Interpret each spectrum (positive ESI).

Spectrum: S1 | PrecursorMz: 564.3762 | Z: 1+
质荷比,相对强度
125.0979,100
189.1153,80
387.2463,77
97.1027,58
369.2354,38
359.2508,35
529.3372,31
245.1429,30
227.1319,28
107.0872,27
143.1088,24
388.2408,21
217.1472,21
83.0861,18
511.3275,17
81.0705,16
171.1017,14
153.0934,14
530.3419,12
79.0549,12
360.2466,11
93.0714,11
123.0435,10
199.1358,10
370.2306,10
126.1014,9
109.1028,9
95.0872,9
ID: Best ion formula, uncertain: C28H54NO10+. A better scan would help confirm this. Observed at 285 s.

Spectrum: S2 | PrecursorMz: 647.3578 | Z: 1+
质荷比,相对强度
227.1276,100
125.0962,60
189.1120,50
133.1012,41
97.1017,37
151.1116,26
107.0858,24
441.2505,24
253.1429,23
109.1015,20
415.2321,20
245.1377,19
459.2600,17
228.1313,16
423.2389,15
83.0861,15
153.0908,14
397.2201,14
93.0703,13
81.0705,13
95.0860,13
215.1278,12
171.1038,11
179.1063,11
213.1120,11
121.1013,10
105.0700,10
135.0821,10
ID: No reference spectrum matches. Formula: undetermined. Low-mass fragments fit 151.1116 C10H15O+, 133.1012 C10H13+, 125.0962 C8H13O+, 121.1013 C9H13+, 109.1015 C8H13+, 107.0858 C8H11+, 105.0700 C8H9+, 97.1017 C7H13+, 95.0860 C7H11+, 93.0703 C7H9+, 83.0861 C6H11+, 81.0705 C6H9+. Observed at 285 s.

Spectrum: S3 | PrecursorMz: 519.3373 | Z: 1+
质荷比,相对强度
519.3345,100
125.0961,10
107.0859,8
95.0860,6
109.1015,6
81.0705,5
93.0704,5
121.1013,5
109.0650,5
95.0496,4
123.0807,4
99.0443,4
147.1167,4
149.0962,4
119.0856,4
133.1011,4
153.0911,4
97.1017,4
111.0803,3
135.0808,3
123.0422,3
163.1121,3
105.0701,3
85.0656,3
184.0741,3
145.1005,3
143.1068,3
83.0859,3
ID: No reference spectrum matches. Formula: undetermined. Low-mass fragments fit 163.1121 C11H15O+, 149.0962 C10H13O+, 147.1167 C11H15+, 143.1068 C8H15O2+, 135.0808 C9H11O+, 133.1011 C10H13+, 125.0961 C8H13O+, 123.0807 C8H11O+, 121.1013 C9H13+, 119.0856 C9H11+, 111.0803 C7H11O+, 109.1015 C8H13+, 109.0650 C7H9O+, 107.0859 C8H11+, 105.0701 C8H9+, 99.0443 C5H7O2+, 97.1017 C7H13+, 95.0860 C7H11+, 95.0496 C6H7O+, 93.0704 C7H9+, 85.0656 C5H9O+, 83.0859 C6H11+, 81.0705 C6H9+. Observed at 285 s.

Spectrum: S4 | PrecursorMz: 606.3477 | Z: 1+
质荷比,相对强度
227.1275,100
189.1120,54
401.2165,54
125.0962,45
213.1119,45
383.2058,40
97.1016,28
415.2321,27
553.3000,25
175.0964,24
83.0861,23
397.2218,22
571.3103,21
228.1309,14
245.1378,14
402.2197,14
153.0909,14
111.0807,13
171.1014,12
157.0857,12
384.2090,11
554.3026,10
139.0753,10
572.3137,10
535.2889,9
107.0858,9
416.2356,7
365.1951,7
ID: Best ion formula, uncertain: C29H52NO12+. Observed at 285 s.
Assigned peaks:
  83.0861 C6H11+
  97.1016 C7H13+
  107.0858 C8H11+
  111.0807 C7H11O+
  125.0962 C8H13O+
  139.0753 C8H11O2+
  153.0909 C9H13O2+
  157.0857 C8H13O3+
  171.1014 C9H15O3+
  175.0964 C8H15O4+
  189.1120 C9H17O4+
  213.1119 C11H17O4+
  227.1275 C12H19O4+
  245.1378 C12H21O5+
  383.2058 C20H31O7+
  397.2218 C21H33O7+
  401.2165 C20H33O8+
  415.2321 C21H35O8+ loss of C8H17NO4
  535.2889 C29H43O9+ loss of H9NO3
  553.3000 C29H45O10+ loss of 2 H2O + NH3
  571.3103 C29H47O11+ loss of H2O + NH3

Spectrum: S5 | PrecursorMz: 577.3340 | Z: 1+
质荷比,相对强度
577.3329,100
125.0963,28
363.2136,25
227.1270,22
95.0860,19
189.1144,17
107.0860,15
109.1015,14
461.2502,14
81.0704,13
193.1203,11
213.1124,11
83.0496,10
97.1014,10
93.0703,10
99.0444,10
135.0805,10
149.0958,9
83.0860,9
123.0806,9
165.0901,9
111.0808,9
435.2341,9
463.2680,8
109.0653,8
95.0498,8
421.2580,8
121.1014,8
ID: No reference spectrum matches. Formula: undetermined. Low-mass fragments fit 135.0805 C9H11O+, 125.0963 C8H13O+, 123.0806 C8H11O+, 121.1014 C9H13+, 111.0808 C7H11O+, 109.1015 C8H13+, 109.0653 C7H9O+, 107.0860 C8H11+, 99.0444 C5H7O2+, 97.1014 C7H13+, 95.0860 C7H11+, 95.0498 C6H7O+, 93.0703 C7H9+, 83.0860 C6H11+, 83.0496 C5H7O+, 81.0704 C6H9+. Observed at 285 s.

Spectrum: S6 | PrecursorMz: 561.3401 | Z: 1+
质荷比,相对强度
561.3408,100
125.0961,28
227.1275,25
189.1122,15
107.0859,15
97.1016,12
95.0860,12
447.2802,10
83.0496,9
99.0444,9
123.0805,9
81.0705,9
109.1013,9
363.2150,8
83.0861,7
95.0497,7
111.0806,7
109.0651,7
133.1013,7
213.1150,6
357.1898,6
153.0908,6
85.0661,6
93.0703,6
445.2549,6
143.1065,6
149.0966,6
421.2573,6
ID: Ion C30H50NaO8+, likely [M+Na]+ of C30H50O8; structure open. A better scan would help confirm this. Observed at 286 s.
Assigned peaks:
  81.0705 C6H9+
  83.0496 C5H7O+
  83.0861 C6H11+
  93.0703 C7H9+
  95.0497 C6H7O+
  95.0860 C7H11+
  97.1016 C7H13+
  99.0444 C5H7O2+
  107.0859 C8H11+
  109.0651 C7H9O+
  109.1013 C8H13+
  111.0806 C7H11O+
  123.0805 C8H11O+
  125.0961 C8H13O+
  133.1013 C10H13+
  143.1065 C8H15O2+
  149.0966 C10H13O+
  153.0908 C9H13O2+
  189.1122 C9H17O4+
  227.1275 C12H19O4+
  363.2150 C19H32NaO5+ loss of C11H18O3
  445.2549 C24H38NaO6+ loss of C6H12O2
  561.3408 C30H50NaO8+ precursor

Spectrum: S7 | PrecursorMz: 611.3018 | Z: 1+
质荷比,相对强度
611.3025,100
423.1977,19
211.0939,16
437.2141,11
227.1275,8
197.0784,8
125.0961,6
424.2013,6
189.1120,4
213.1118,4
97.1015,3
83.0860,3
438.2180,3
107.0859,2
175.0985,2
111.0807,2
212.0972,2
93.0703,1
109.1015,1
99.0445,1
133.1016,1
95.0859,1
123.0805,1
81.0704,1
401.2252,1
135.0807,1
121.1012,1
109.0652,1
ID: Best ion formula, uncertain: C29H48NaO12+. Observed at 286 s.
Assigned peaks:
  81.0704 C6H9+
  83.0860 C6H11+
  93.0703 C7H9+
  95.0859 C7H11+
  97.1015 C7H13+
  99.0445 C5H7O2+
  107.0859 C8H11+
  109.0652 C7H9O+
  109.1015 C8H13+
  111.0807 C7H11O+
  121.1012 C9H13+
  123.0805 C8H11O+
  125.0961 C8H13O+
  133.1016 C10H13+
  135.0807 C9H11O+
  189.1120 C9H17O4+
  197.0784 C8H14NaO4+
  211.0939 C9H16NaO4+
  213.1118 C11H17O4+
  227.1275 C12H19O4+
  423.1977 C20H32NaO8+ loss of C9H16O4
  437.2141 C21H34NaO8+ loss of C8H14O4
  611.3025 C29H48NaO12+ precursor

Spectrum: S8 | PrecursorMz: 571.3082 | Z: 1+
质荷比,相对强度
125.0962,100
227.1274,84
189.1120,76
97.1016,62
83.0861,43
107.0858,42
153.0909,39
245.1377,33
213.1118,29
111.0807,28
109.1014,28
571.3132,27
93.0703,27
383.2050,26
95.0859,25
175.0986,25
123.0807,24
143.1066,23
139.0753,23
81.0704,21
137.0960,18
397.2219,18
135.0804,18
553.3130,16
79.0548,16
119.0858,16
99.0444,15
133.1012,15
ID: Best ion formula, uncertain: C29H47O11+. A better scan would help confirm this. Observed at 287 s.
Assigned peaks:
  79.0548 C6H7+
  81.0704 C6H9+
  83.0861 C6H11+
  93.0703 C7H9+
  95.0859 C7H11+
  97.1016 C7H13+
  99.0444 C5H7O2+
  107.0858 C8H11+
  109.1014 C8H13+
  111.0807 C7H11O+
  119.0858 C9H11+
  123.0807 C8H11O+
  125.0962 C8H13O+
  133.1012 C10H13+
  135.0804 C9H11O+
  137.0960 C9H13O+
  139.0753 C8H11O2+
  143.1066 C8H15O2+
  153.0909 C9H13O2+
  189.1120 C9H17O4+
  213.1118 C11H17O4+
  227.1274 C12H19O4+
  245.1377 C12H21O5+
  383.2050 C20H31O7+ loss of C9H16O4
  397.2219 C21H33O7+ loss of C8H14O4
  571.3132 C29H47O11+ precursor

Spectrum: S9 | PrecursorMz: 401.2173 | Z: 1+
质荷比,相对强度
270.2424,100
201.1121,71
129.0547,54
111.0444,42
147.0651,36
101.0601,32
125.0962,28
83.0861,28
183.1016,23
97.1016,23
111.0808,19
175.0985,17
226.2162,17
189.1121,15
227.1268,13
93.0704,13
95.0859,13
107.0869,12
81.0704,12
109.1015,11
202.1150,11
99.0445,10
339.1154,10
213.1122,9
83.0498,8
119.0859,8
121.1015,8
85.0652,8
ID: Ion formula C20H33O8+; adduct and structure open. Observed at 287 s.
Assigned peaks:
  81.0704 C6H9+
  83.0498 C5H7O+
  83.0861 C6H11+
  85.0652 C5H9O+
  93.0704 C7H9+
  95.0859 C7H11+
  97.1016 C7H13+
  99.0445 C5H7O2+
  101.0601 C5H9O2+
  109.1015 C8H13+
  111.0444 C6H7O2+
  111.0808 C7H11O+
  119.0859 C9H11+
  121.1015 C9H13+
  125.0962 C8H13O+
  129.0547 C6H9O3+
  147.0651 C6H11O4+
  183.1016 C10H15O3+
  189.1121 C9H17O4+
  201.1121 C10H17O4+
  213.1122 C11H17O4+ loss of C9H16O4

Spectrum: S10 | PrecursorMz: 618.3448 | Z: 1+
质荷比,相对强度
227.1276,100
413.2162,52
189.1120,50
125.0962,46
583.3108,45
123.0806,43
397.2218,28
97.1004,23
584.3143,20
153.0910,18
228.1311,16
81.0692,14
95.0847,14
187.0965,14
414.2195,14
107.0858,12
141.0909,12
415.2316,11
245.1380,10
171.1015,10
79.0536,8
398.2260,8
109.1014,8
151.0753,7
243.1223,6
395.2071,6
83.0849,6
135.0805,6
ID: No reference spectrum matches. Formula: undetermined. Low-mass fragments fit 141.0909 C8H13O2+, 135.0805 C9H11O+, 125.0962 C8H13O+, 123.0806 C8H11O+, 109.1014 C8H13+, 107.0858 C8H11+, 83.0849 C6H11+, 81.0692 C6H9+, 79.0536 C6H7+. Observed at 287 s.

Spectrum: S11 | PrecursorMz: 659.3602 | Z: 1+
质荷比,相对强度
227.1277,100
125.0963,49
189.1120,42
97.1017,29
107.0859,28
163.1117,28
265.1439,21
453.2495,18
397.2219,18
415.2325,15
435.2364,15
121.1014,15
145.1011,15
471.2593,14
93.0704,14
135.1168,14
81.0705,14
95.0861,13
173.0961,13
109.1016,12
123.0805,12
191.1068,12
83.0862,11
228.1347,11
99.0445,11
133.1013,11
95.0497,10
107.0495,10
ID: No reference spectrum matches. Formula: undetermined. Low-mass fragments fit 163.1117 C11H15O+, 145.1011 C11H13+, 135.1168 C10H15+, 133.1013 C10H13+, 125.0963 C8H13O+, 123.0805 C8H11O+, 121.1014 C9H13+, 109.1016 C8H13+, 107.0859 C8H11+, 107.0495 C7H7O+, 99.0445 C5H7O2+, 97.1017 C7H13+, 95.0861 C7H11+, 95.0497 C6H7O+, 93.0704 C7H9+, 83.0862 C6H11+, 81.0705 C6H9+. Observed at 287 s.

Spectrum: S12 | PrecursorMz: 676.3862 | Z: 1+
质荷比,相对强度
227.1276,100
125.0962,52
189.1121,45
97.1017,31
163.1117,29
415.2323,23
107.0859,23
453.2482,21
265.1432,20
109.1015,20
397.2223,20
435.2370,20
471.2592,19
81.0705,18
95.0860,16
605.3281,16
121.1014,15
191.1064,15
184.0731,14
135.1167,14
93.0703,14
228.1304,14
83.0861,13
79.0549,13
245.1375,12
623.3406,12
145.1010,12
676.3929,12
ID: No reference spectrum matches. Tentative formulas, best first: C40H54NO8+ 0.10. Low-mass fragments fit 163.1117 C11H15O+, 145.1010 C11H13+, 135.1167 C10H15+, 125.0962 C8H13O+, 121.1014 C9H13+, 109.1015 C8H13+, 107.0859 C8H11+, 97.1017 C7H13+, 95.0860 C7H11+, 93.0703 C7H9+, 83.0861 C6H11+, 81.0705 C6H9+, 79.0549 C6H7+. Observed at 287 s.

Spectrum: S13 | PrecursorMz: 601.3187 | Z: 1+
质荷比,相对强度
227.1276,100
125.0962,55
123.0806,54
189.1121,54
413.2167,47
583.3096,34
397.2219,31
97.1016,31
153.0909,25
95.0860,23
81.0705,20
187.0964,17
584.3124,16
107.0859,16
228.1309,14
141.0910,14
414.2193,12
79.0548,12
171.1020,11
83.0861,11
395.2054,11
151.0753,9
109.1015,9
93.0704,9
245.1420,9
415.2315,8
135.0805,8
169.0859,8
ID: Ion C30H49O12+, likely [M+H]+ of C30H48O12; structure open. A better scan would help confirm this. Observed at 288 s.
Assigned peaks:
  79.0548 C6H7+
  81.0705 C6H9+
  83.0861 C6H11+
  93.0704 C7H9+
  95.0860 C7H11+
  97.1016 C7H13+
  107.0859 C8H11+
  109.1015 C8H13+
  123.0806 C8H11O+
  125.0962 C8H13O+
  135.0805 C9H11O+
  141.0910 C8H13O2+
  151.0753 C9H11O2+
  153.0909 C9H13O2+
  169.0859 C9H13O3+
  171.1020 C9H15O3+
  187.0964 C9H15O4+
  189.1121 C9H17O4+
  227.1276 C12H19O4+
  395.2054 C21H31O7+
  397.2219 C21H33O7+
  413.2167 C21H33O8+ loss of C9H16O4
  415.2315 C21H35O8+ loss of C9H14O4
  583.3096 C30H47O11+ loss of H2O

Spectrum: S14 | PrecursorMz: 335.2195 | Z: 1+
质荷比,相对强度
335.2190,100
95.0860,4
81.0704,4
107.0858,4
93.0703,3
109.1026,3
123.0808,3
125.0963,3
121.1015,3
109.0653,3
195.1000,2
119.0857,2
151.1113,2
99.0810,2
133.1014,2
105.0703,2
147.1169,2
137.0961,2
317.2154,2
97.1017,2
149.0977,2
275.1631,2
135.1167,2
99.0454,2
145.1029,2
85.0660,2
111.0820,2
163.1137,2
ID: Ion C18H32NaO4+, likely [M+Na]+ of C18H32O4; structure open. A better scan would help confirm this. Observed at 289 s.
Assigned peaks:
  81.0704 C6H9+
  93.0703 C7H9+
  95.0860 C7H11+
  97.1017 C7H13+
  99.0810 C6H11O+
  105.0703 C8H9+
  107.0858 C8H11+
  109.0653 C7H9O+
  119.0857 C9H11+
  121.1015 C9H13+
  123.0808 C8H11O+
  125.0963 C8H13O+
  133.1014 C10H13+
  135.1167 C10H15+
  137.0961 C9H13O+ loss of C9H19NaO3
  147.1169 C11H15+ loss of C7H17NaO4
  151.1113 C10H15O+ loss of C8H17NaO3
  195.1000 C9H16NaO3+ loss of C9H16O
  275.1631 C15H24NaO3+ loss of C3H8O
  335.2190 C18H32NaO4+ precursor

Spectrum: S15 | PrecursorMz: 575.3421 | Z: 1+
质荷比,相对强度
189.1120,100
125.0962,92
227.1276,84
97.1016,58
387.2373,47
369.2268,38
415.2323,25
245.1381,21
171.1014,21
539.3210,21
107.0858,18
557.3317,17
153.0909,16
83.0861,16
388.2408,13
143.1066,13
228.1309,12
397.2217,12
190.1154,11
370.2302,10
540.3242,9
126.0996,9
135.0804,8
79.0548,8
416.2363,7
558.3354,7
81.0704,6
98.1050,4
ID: Best ion formula, uncertain: C29H51O11+. Observed at 289 s.
Assigned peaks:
  79.0548 C6H7+
  81.0704 C6H9+
  83.0861 C6H11+
  97.1016 C7H13+
  107.0858 C8H11+
  125.0962 C8H13O+
  135.0804 C9H11O+
  143.1066 C8H15O2+
  153.0909 C9H13O2+
  171.1014 C9H15O3+
  189.1120 C9H17O4+
  227.1276 C12H19O4+
  245.1381 C12H21O5+
  369.2268 C20H33O6+
  387.2373 C20H35O7+ loss of C9H16O4
  397.2217 C21H33O7+ loss of C8H18O4
  415.2323 C21H35O8+ loss of C8H16O3
  539.3210 C29H47O9+ loss of 2 H2O
  557.3317 C29H49O10+ loss of H2O

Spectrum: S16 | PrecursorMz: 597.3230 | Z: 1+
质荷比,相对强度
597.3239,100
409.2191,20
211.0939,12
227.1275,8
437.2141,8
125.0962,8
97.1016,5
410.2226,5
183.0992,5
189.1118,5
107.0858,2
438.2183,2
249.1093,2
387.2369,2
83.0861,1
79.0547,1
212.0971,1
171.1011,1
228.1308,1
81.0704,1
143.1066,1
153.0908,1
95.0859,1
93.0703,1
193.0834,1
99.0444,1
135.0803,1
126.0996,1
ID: Best ion formula, uncertain: C29H50NaO11+. Observed at 289 s.
Assigned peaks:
  79.0547 C6H7+
  81.0704 C6H9+
  83.0861 C6H11+
  95.0859 C7H11+
  97.1016 C7H13+
  107.0858 C8H11+
  125.0962 C8H13O+
  143.1066 C8H15O2+
  153.0908 C9H13O2+
  171.1011 C9H15O3+
  183.0992 C8H16NaO3+
  189.1118 C9H17O4+
  211.0939 C9H16NaO4+
  227.1275 C12H19O4+
  249.1093 C12H18NaO4+
  409.2191 C20H34NaO7+ loss of C9H16O4
  437.2141 C21H34NaO8+ loss of C8H16O3
  597.3239 C29H50NaO11+ precursor

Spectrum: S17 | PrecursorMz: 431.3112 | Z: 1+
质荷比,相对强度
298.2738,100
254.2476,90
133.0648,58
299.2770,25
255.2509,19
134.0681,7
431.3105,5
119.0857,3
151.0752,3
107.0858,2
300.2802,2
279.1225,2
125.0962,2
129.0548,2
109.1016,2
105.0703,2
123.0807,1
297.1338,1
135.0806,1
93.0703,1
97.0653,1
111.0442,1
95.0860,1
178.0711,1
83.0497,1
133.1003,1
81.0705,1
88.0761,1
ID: Best ion formula, uncertain: C22H43N2O6+. A better scan would help confirm this. Observed at 289 s.
Ranked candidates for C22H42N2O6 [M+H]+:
  CCCCCCCCCCCCCC(=O)N(CCO)CCN(CC(=O)O)CC(=O)O (0.29)
  other (0.71)
Assigned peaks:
  133.0648 C9H9O+
  254.2476 C16H32NO+ loss of C6H11NO5
  298.2738 C18H36NO2+ loss of C4H7NO4
  431.3105 C22H43N2O6+ precursor

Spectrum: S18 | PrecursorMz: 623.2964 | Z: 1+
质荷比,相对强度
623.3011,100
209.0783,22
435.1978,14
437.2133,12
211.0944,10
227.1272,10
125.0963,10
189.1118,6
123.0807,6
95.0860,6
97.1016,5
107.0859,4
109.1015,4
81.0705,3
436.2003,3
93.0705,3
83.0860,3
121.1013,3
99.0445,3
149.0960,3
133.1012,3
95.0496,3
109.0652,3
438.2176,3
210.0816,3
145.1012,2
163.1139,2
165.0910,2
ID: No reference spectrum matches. Formula: undetermined. Low-mass fragments fit 149.0960 C10H13O+, 145.1012 C11H13+, 133.1012 C10H13+, 125.0963 C8H13O+, 123.0807 C8H11O+, 121.1013 C9H13+, 109.1015 C8H13+, 109.0652 C7H9O+, 107.0859 C8H11+, 99.0445 C5H7O2+, 97.1016 C7H13+, 95.0860 C7H11+, 95.0496 C6H7O+, 93.0705 C7H9+, 83.0860 C6H11+, 81.0705 C6H9+. Observed at 289 s.

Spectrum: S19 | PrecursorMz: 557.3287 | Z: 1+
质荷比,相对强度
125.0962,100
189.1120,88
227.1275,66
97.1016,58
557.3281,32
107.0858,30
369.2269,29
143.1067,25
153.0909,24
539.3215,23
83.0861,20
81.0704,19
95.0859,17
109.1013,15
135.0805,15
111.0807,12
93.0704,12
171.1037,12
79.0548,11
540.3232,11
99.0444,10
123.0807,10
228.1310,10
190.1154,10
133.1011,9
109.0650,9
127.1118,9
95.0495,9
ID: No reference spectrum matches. Tentative formulas, best first: C27H50NaO10+ 0.20. Low-mass fragments fit 143.1067 C8H15O2+, 135.0805 C9H11O+, 133.1011 C10H13+, 127.1118 C8H15O+, 125.0962 C8H13O+, 123.0807 C8H11O+, 111.0807 C7H11O+, 109.1013 C8H13+, 109.0650 C7H9O+, 107.0858 C8H11+, 99.0444 C5H7O2+, 97.1016 C7H13+, 95.0859 C7H11+, 95.0495 C6H7O+, 93.0704 C7H9+, 83.0861 C6H11+, 81.0704 C6H9+, 79.0548 C6H7+. Observed at 290 s.

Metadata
Listed for the study as a whole: Homo sapiens, environmental samples
Mass spectrometer: Orbitrap (Q-Exactive)
Study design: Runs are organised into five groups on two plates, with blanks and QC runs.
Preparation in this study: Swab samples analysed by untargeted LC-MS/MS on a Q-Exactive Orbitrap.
Material: swab
